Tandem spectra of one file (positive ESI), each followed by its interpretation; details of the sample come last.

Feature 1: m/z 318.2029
159.1130 999 C7H15N2O2+
173.1289 413 C8H17N2O2+
187.1082 223 C8H15N2O3+
86.0966 201 C5H12N+
72.0811 172 C4H10N+
87.0554 111 C3H7N2O+
160.1162 89
201.1240 87 C9H17N2O3+
114.0916 72 C6H12NO+
60.0449 66 C2H6NO+
132.1024 43 C6H14NO2+
174.1322 36
143.1182 36
Tentatively Ser-Val-Leu, CC(C)CC(NC(=O)C(NC(=O)C(N)CO)C(C)C)C(=O)O or a related isomer (C14H27N3O5, [M+H]+). (p = 0.52). Eluted at 2.2 min.
Ranked candidates for C14H27N3O5 [M+H]+: 0.20 Ser-Val-Ile, CCC(C)C(NC(=O)C(NC(=O)C(N)CO)C(C)C)C(=O)O; 0.15 Ser-Val-Leu, CC(C)CC(NC(=O)C(NC(=O)C(N)CO)C(C)C)C(=O)O; 0.07 Ser-Leu-Val, CC(C)CC(NC(=O)C(N)CO)C(=O)NC(C(=O)O)C(C)C; 0.58 not listed

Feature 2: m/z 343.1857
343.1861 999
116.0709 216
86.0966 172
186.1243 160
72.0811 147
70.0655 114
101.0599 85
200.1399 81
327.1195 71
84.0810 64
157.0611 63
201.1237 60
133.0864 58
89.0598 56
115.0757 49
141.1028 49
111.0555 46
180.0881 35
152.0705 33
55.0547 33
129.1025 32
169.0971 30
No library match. No confident formula. Low-mass fragments fit 169.0971 C8H13N2O2+, 157.0611 C6H9N2O3+, 152.0705 C8H10NO2+, 141.1028 C7H13N2O+, 133.0864 C6H13O3+, 129.1025 C6H13N2O+, 116.0709 C5H10NO2+, 115.0757 C6H11O2+, 111.0555 C5H7N2O+, 101.0599 C5H9O2+, 89.0598 C4H9O2+, 86.0966 C5H12N+, 84.0810 C5H10N+, 72.0811 C4H10N+, 70.0655 C4H8N+, 55.0547 C4H7+. Often a marker: 133.0864 (polyethylene glycol unit), 89.0598 (polyethylene glycol unit), 86.0966 (leucine or isoleucine immonium); isomers are possible. Eluted at 2.1 min.

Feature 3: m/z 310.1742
310.1743 999 C13H25N3NaO4+ (precursor)
197.0903 619 C7H14N2NaO3+
293.1500 220
154.0842 134 C6H13NNaO2+
86.0966 56 C5H12N+
84.0809 54 C5H10N+
198.0939 48
72.0812 42 C4H10N+
70.0655 41 C4H8N+
120.0811 41 C8H10N+
129.1027 37 C6H13N2O+
211.1070 36
193.0979 33 C10H13N2O2+
211.1448 32 C11H19N2O2+ loss of C2H6NNaO2
101.0599 29 C5H9O2+
263.1394 28
247.1449 26
288.1819 23
210.1368 22
107.0494 22
104.0531 20
248.0922 19
Likely formula C13H25N3O4 ([M+Na]+, ion C13H25N3NaO4+). (p = 0.83). Eluted at 2.2 min.

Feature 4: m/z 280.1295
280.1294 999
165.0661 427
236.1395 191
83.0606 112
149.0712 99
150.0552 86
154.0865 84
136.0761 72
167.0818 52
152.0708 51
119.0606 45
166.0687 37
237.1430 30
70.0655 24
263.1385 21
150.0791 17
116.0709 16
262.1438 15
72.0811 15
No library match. Formula candidates: C13H18N3O4+, score 0.68. If right, neutral C13H17N3O4, [M+H]+. Under C13H18N3O4+: fragments: 236.1395 C12H18N3O2+, 167.0818 C8H11N2O2+, 165.0661 C8H9N2O2+, 154.0865 C8H12NO2+, 152.0708 C8H10NO2+, 150.0552 C8H8NO2+, 149.0712 C8H9N2O+, 136.0761 C8H10NO+, 119.0606 C7H7N2+, 83.0606 C4H7N2+, 70.0655 C4H8N+. Neutral losses: CO2 to 236.1395. Eluted at 2.2 min.

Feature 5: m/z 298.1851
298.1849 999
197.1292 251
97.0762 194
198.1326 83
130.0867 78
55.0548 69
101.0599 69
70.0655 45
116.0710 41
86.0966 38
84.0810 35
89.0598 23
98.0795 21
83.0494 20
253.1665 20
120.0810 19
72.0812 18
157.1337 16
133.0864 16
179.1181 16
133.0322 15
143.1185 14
Best ion formula, uncertain: C15H25N2O4+. What was isolated is the M+1 isotope of that ion. (p = 0.63). Eluted at 2.1 min.

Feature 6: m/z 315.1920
84.0810 999 C5H10N+
315.1919 889 C15H27N2O5+ (precursor)
86.0966 591 C5H12N+
157.0610 488 C6H9N2O3+
111.0555 409 C5H7N2O+
299.1025 270
72.0811 224 C4H10N+
297.0871 195
70.0655 173 C4H8N+
178.0727 145
101.0601 140 C5H9O2+
129.1026 125 C6H13N2O+
215.1187 123 C13H15N2O+
55.0548 116 C4H7+
144.1024 93 C7H14NO2+
126.0916 82 C7H12NO+
126.1282 71 C8H16N+
84.0446 68 C4H6NO+
158.1177 65 C8H16NO2+
116.0708 59 C5H10NO2+
298.0906 57
269.1862 55 C14H25N2O3+ loss of CH2O2
Best ion formula, uncertain: C15H27N2O5+. Another ion of the same compound would help confirm this. (p = 0.62). Eluted at 2.3 min.

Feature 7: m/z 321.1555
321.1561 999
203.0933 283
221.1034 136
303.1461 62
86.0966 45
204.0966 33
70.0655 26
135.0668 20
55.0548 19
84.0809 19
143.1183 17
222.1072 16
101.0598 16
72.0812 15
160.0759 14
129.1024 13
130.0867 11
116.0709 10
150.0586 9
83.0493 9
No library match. Formula candidates: C15H21N4O4+, score 0.78. If right, neutral C15H20N4O4, [M+H]+. Under C15H21N4O4+: main product ions: 303.1461 C15H19N4O3+, 221.1034 C10H13N4O2+, 203.0933 C10H11N4O+, 160.0759 C10H10NO+, 143.1183 C7H15N2O+, 135.0668 C6H7N4+, 129.1024 C6H13N2O+, 101.0598 C5H9O2+, 86.0966 C5H12N+, 84.0809 C5H10N+, 72.0812 C4H10N+, 70.0655 C4H8N+, 55.0548 C4H7+. Neutral losses: H2O to 303.1461. Eluted at 2.2 min.

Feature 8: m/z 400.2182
86.0966 999
72.0811 583
103.0391 484 C4H7O3+
70.0655 298
171.1496 293
203.1393 252
129.1025 219
199.1447 167
84.0810 159
279.1447 145 C12H23O7+
116.0709 122
185.1654 120
309.1545 119 C13H25O8+ loss of C3H9NO2
213.1603 118
189.1239 111
147.0655 107 C6H11O4+
229.1551 101
87.0443 96 C4H7O2+
200.1402 90
355.1613 89 C14H27O10+ loss of C2H7N
130.0866 74
400.2178 73 C16H34NO10+ (precursor)
Best ion formula, uncertain: C16H34NO10+. (p = 0.59). Eluted at 2.3 min.

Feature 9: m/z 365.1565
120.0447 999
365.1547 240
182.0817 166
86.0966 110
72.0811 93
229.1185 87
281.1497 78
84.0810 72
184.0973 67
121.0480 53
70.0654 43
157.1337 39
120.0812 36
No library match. No confident formula. Low-mass fragments fit 86.0966 C5H12N+, 84.0810 C5H10N+, 72.0811 C4H10N+. Eluted at 2.2 min.

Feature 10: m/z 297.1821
297.1815 999 C15H25N2O4+ (precursor)
197.1290 143 C10H17N2O2+
97.0762 88 C5H9N2+
101.0599 48 C5H9O2+
196.1169 39
55.0548 38 C4H7+
195.1135 23 C10H15N2O2+
198.1325 19
83.0493 14 C5H7O+
86.0966 9 C5H12N+
102.0632 7
56.0581 7
279.1699 7
179.1181 6 C10H15N2O+
59.0496 6
Best ion formula, uncertain: C15H25N2O4+. (p = 0.81). Eluted at 2.1 min.

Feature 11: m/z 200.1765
200.1763 999 C10H22N3O+ (precursor)
132.1135 876 C5H14N3O+ loss of C5H8
86.0966 715 C5H12N+
126.1281 410 C8H16N+ loss of C2H6N2O
128.9511 361
131.9747 351
90.0914 255 C4H12NO+
72.0811 184 C4H10N+
159.9693 178
115.9797 170
69.0703 161 C5H9+
73.0651 132 C4H9O+
158.9616 126
132.9700 77
60.0561 76
135.9457 75
146.9616 63
149.9849 59
177.9798 58
173.1288 54
160.9647 53
154.1230 45 C9H16NO+ loss of CH6N2
Likely formula C10H21N3O ([M+H]+, ion C10H22N3O+). (p = 0.73). Eluted at 2.1 min.
Ranked candidates for C10H21N3O [M+H]+: 0.12 CC(C)=CCN(CCCCO)C(=N)N (in silico); 0.88 not listed

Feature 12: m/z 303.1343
285.1237 999 C16H17N2O3+ loss of H2O
303.1342 817 C16H19N2O4+ (precursor)
195.0924 597 C13H11N2+
143.1183 484
72.0811 370 C4H10N+
286.1273 222
86.0966 156 C5H12N+
196.0958 130
171.1130 117 C8H15N2O2+
130.0867 117 C6H12NO2+
111.0443 108 C6H7O2+
84.0809 102 C5H10N+
70.0655 84 C4H8N+
195.1128 82 C10H15N2O2+
130.0655 76 C9H8N+
207.0923 74 C14H11N2+ loss of C2H8O4
144.1215 67
120.0810 61 C8H10N+
132.1023 59 C6H14NO2+
129.1025 58 C6H13N2O+
225.1027 54 C14H13N2O+ loss of C2H6O3
112.0758 51 C6H10NO+
Tentatively Aspergillspin B, OCC(O)C(O)CC(O)c1nccc2c1[nH]c1ccccc12 (C16H18N2O4, [M+H]+). (p = 0.52). Eluted at 2.1 min.
Ranked candidates for C16H18N2O4 [M+H]+: 0.52 Aspergillspin B, OCC(O)C(O)CC(O)c1nccc2c1[nH]c1ccccc12; 0.48 not listed

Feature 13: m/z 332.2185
173.1288 999 C8H17N2O2+
201.1239 213 C9H17N2O3+
72.0811 209 C4H10N+
129.1026 195 C6H13N2O+
86.0966 151 C5H12N+
101.0711 148 C4H9N2O+
174.1321 100
74.0603 71 C3H8NO+
157.0974 65 C7H13N2O2+
132.1023 61 C6H14NO2+
128.1074 57 C7H14NO+
70.0655 51 C4H8N+
143.1183 48 C7H15N2O+
275.1100 46
84.0810 45 C5H10N+
84.0446 44 C4H6NO+
120.0810 37
187.1447 32
Likely formula C15H29N3O5 ([M+H]+, ion C15H30N3O5+). (p = 0.99). Eluted at 2.2 min.
Ranked candidates for C15H29N3O5 [M+H]+: 0.22 Thr-Val-Ile, CCC(C)C(NC(=O)C(NC(=O)C(N)C(C)O)C(C)C)C(=O)O; 0.12 Thr-Val-Leu, CC(C)CC(NC(=O)C(NC(=O)C(N)C(C)O)C(C)C)C(=O)O; 0.66 not listed

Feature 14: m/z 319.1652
319.1655 999 C17H23N2O4+ (precursor)
219.1131 225 C12H15N2O2+
143.1183 160 C7H15N2O+
86.0966 93 C5H12N+
150.0586 75
203.0933 44
101.0599 40 C5H9O2+
119.0607 34 C7H7N2+
104.0530 33
220.1163 32
55.0548 32 C4H7+
171.1130 25 C8H15N2O2+
133.0322 20
221.1037 17
56.0500 15 C3H6N+
70.0655 12 C4H8N+
83.0494 11 C5H7O+
72.0812 10 C4H10N+
134.0276 10
84.0810 9 C5H10N+
303.1451 8
176.0709 8
Best ion formula, uncertain: C17H23N2O4+. (p = 0.50). Eluted at 2.2 min.
Ranked candidates for C17H23N2O4 [M]+: 0.15 O=C(O)CCCCn1c[n+](CCCCC(=O)O)c2ccccc21 (in silico); 0.85 not listed

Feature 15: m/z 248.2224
106.0865 999 C4H12NO2+
248.2223 119 C13H30NO3+ (precursor)
88.0758 93 C4H10NO+
57.0704 63 C4H9+
104.0529 57
107.0897 49
86.0966 39
124.0874 38
Likely formula C13H29NO3 ([M+H]+, ion C13H30NO3+). (p = 0.81). Eluted at 2.3 min.

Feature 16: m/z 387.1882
387.1878 999 C16H27N4O7+ (precursor)
297.1561 205 C13H21N4O4+ loss of C3H6O3
86.0966 128 C5H12N+
231.1131 99 C13H15N2O2+
72.0811 85 C4H10N+
70.0655 79 C4H8N+
158.0968 68 C11H12N+
84.0810 62 C5H10N+
214.0868 49 C13H12NO2+
132.0660 44 C5H10NO3+
157.0610 39 C6H9N2O3+
116.0710 33 C5H10NO2+
259.1293 33 C11H19N2O5+
129.1026 32 C6H13N2O+
110.0716 27 C5H8N3+
369.1767 26 C16H25N4O6+ loss of H2O
279.1456 24 C13H19N4O3+
84.0445 21 C4H6NO+
298.1600 20
262.1551 19 C14H20N3O2+
120.0809 18 C8H10N+
101.0599 18 C5H9O2+
Best ion formula, uncertain: C16H27N4O7+. (p = 0.57). Eluted at 2.1 min.

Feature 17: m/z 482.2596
482.2592 999 C20H37N5NaO7+ (precursor)
411.2218 551 C17H32N4NaO6+ loss of C3H5NO
86.0966 285 C5H12N+
84.0810 242 C5H10N+
70.0655 228 C4H8N+
340.1838 196
129.1026 167 C6H13N2O+
412.2249 141
72.0812 130 C4H10N+
294.1793 123 C13H25N3NaO3+
365.2162 118 C16H30N4NaO4+
110.0715 112 C5H8N3+
381.2113 91 C16H30N4NaO5+
227.1004 88 C8H16N2NaO4+
310.1743 88 C13H25N3NaO4+
84.0446 82 C4H6NO+
136.0762 82 C8H10NO+
130.0867 55 C6H12NO2+
102.0552 49 C4H8NO2+
116.0709 48 C5H10NO2+
357.1403 44 C14H21N4O7+
257.7883 41
Best ion formula, uncertain: C20H37N5NaO7+. (p = 0.60). Eluted at 2.2 min.

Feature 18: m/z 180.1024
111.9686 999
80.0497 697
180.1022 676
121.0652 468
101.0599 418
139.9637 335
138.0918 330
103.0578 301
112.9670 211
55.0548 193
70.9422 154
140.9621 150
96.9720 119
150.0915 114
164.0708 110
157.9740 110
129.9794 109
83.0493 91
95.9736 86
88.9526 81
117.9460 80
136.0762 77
Best ion formula, uncertain: C10H14NO2+. Eluted at 2.3 min.

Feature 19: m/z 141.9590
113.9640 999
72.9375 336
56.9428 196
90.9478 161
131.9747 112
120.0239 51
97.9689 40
Likely inorganic or metal-containing ion. (p = 0.80). Eluted at 2.3 min.

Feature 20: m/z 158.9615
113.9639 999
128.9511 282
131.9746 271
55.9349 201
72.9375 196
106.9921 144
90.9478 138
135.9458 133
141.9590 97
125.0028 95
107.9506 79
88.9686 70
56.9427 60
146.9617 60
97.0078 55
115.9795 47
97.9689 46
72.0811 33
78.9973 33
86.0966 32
Likely inorganic or metal-containing ion. (p = 0.80). Eluted at 2.3 min.

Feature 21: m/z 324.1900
324.1898 999 C14H27N3NaO4+ (precursor)
211.1057 463 C8H16N2NaO3+
208.0973 224 C11H14NO3+
207.1132 177 C11H15N2O2+
154.0840 170 C6H13NNaO2+
130.0866 87 C6H12NO2+
84.0810 83 C5H10N+
86.0966 83 C5H12N+
70.0655 75 C4H8N+
101.0599 75 C5H9O2+
180.1022 72 C10H14NO2+
120.0810 66 C8H10N+
210.1241 61 C10H16N3O2+
150.0528 55 C6H9NNaO2+
307.1776 46
129.1025 45 C6H13N2O+
72.0811 44 C4H10N+
212.1094 44
108.0445 36 C6H6NO+
195.1133 36 C10H15N2O2+
225.1232 35 C11H17N2O3+ loss of C3H10NNaO
116.0710 32 C5H10NO2+
Likely formula C14H27N3O4 ([M+Na]+, ion C14H27N3NaO4+). (p = 0.85). Eluted at 2.2 min.

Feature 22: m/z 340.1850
340.1841 999 C14H27N3NaO5+ (precursor)
227.1005 309 C8H16N2NaO4+
277.1551 288
241.1163 180 C9H18N2NaO4+ loss of C5H9NO
164.0707 168 C9H10NO2+
182.0817 125 C9H12NO3+
295.1649 122
86.0966 115 C5H12N+
128.0320 112 C3H7NNaO3+
223.1076 102 C11H15N2O3+
305.1504 83
101.0601 77 C5H9O2+
70.0655 76 C4H8N+
198.0764 68 C9H12NO4+
310.1735 67 C13H25N3NaO4+ loss of CH2O
84.0808 66 C5H10N+
180.0657 65 C9H10NO3+
239.1389 59 C12H19N2O3+
197.0902 54 C7H14N2NaO3+
72.0811 54 C4H10N+
129.1024 52 C6H13N2O+
136.0760 52 C8H10NO+
Likely formula C14H27N3O5 ([M+Na]+, ion C14H27N3NaO5+). (p = 0.80). Eluted at 2.1 min.

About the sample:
Species: Homo sapiens
Mass spectrometer: Q Exactive
Preparation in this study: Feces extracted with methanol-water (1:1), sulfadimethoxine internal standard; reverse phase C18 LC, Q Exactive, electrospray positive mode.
Material: feces
Material form: aqueous
Method: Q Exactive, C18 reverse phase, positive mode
Treatment: vegan diet
Extract: methanol-water (1:1)
Data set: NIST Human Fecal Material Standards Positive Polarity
